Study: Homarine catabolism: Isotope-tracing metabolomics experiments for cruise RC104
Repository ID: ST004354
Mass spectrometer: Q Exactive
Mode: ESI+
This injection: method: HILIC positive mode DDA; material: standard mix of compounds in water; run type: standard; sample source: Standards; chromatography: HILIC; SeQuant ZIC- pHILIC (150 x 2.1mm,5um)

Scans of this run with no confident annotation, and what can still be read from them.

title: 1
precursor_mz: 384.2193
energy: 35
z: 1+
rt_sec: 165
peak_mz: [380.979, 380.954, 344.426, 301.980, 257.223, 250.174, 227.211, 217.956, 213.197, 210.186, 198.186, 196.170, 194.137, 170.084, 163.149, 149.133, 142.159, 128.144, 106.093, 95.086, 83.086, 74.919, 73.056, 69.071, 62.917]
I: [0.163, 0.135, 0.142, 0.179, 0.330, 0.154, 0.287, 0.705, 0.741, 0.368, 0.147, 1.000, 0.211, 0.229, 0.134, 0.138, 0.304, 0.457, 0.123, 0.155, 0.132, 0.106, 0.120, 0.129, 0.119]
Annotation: Small ions: 163.149 C12H19+, 149.133 C11H17+, 142.159 C9H20N+, 128.144 C8H18N+, 95.086 C7H11+, 83.086 C6H11+.

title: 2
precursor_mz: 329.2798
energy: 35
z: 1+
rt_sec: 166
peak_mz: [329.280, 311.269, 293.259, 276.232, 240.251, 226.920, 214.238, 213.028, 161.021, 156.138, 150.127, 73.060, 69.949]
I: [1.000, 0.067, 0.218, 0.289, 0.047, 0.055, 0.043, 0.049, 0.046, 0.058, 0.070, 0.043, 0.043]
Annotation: Ion formula probably C18H37N2O3+.

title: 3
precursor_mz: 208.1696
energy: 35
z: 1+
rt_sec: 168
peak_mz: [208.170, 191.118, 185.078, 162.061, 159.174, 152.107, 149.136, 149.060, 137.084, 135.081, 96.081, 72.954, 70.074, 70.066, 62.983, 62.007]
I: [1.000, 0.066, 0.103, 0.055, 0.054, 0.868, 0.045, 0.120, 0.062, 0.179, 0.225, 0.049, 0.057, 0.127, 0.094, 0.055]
label: ["precursor", null, null, null, null, "C9H14NO+ (C4H8 lost)", null, null, null, "C9H11O+ (C4H11N lost)", "C6H10N+", null, null, "C4H8N+", null, null]
Annotation: Ion formula probably C13H22NO+. The call may need more than this one scan. (p = 0.83).
Candidates for C13H21NO [M+H]+, with the chance of each: 4-[2-(tert-butylamino)ethyl]-2-methylphenol, Cc1cc(CCNC(C)(C)C)ccc1O 0.15; 4-[3-(tert-butylamino)propyl]phenol, CC(C)(C)NCCCc1ccc(O)cc1 0.04; not listed 0.81

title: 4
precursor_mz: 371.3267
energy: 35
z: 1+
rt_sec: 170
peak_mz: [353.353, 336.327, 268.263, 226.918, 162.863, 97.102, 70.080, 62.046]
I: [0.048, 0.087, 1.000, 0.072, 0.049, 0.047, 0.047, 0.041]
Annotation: Ranked ion formulas (unconfirmed): C21H43N2O3+ (score 0.74, explains 46%). Under C21H43N2O3+: assigned ions: 268.263 C17H34NO+, 97.102 C7H13+.

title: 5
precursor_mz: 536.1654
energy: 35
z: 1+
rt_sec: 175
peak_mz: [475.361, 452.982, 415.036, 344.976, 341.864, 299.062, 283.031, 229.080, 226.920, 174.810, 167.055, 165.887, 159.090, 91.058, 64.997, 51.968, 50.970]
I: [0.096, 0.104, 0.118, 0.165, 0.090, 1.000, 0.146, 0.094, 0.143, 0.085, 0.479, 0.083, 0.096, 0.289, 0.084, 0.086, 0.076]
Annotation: Reads as siloxane background ion. (p = 0.95)

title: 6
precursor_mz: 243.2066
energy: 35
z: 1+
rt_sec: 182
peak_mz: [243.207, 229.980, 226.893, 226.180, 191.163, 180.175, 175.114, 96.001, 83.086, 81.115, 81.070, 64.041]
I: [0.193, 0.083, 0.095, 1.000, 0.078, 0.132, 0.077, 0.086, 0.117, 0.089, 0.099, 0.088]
label: ["precursor", null, null, "C13H24NO2+ (NH3 lost)", null, "C12H22N+ (CH5NO2 lost)", null, null, "C6H11+", null, "C6H9+", null]
Annotation: Ion formula probably C13H27N2O2+. (p = 0.87)

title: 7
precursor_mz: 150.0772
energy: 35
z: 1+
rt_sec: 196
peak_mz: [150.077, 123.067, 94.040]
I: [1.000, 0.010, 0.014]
label: ["precursor", "C5H7N4+ (HCN lost)", "C4H4N3+ (C2H4N2 lost)"]
Annotation: [M+H]+ of C6H7N5; best candidate, uncertain: CNc1ncnc2nc[nH]c12. (p = 0.57).
Candidates for C6H7N5 [M+H]+, with the chance of each: CNc1ncnc2nc[nH]c12 0.57; 3-methyladenine, Cn1cnc(N)c2ncnc1-2 0.08; not listed 0.35

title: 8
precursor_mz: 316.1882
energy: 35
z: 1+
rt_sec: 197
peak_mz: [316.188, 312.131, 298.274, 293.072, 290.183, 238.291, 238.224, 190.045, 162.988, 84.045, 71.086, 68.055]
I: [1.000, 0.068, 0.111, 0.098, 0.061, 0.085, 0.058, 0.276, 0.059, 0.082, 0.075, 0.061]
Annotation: Small ions: 84.045 C4H6NO+, 71.086 C5H11+. Possible markers: 84.045 (glutamate or glutamine fragment). The spectrum may be mixed.

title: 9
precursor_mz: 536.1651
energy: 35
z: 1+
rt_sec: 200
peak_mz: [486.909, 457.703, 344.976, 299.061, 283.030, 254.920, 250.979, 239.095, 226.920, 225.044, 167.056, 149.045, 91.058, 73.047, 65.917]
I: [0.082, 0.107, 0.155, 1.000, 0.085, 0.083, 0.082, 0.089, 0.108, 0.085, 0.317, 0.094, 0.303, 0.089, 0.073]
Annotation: Reads as siloxane background ion. (p = 0.95)

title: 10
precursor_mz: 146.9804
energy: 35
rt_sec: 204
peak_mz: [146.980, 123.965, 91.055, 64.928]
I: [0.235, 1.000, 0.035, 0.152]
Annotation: Reads as inorganic or metal-containing ion. (p = 0.80)

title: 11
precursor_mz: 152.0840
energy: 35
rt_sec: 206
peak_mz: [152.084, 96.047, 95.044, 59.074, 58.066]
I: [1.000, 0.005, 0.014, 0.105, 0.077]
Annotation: Ion formula probably C6H8N5+. The selected precursor is its M+2 isotope peak. The spectrum may be mixed.

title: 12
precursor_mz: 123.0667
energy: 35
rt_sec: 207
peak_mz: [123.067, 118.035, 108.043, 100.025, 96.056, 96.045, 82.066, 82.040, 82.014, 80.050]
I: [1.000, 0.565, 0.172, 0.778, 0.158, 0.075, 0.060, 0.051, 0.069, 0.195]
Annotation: Composition C5H7N4+; not identified further. May be an in-source fragment. The spectrum may be mixed.

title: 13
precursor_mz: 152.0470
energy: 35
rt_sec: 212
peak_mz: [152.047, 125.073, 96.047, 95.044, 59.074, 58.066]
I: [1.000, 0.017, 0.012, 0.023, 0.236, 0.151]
label: ["precursor", null, null, null, null, "C3H8N+ (C3H3KO lost)"]
Annotation: [M+K]+ of C6H11NO; best candidate, uncertain: Caprolactam, OC1=NCCCCC1. This ion alone may not settle the call. (p = 0.66) The spectrum may be mixed.

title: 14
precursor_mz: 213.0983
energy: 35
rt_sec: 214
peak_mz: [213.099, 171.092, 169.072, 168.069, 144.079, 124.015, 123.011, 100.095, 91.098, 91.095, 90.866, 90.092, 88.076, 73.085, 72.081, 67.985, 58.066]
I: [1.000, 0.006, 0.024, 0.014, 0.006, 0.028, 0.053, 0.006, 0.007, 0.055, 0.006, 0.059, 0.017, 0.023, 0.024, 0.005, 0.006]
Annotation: Composition C7H18NO4S+; not identified further. Class: Organic sulfonic acids and derivatives. The selected precursor is its M+1 isotope peak. (p = 0.98)

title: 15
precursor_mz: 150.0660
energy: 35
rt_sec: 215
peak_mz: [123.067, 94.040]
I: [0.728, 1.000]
label: [null, "C4H4N3+ (C3H4O lost)"]
Annotation: Ion formula probably C7H8N3O+. This ion alone may not settle the call. (p = 0.68) The spectrum may be mixed.
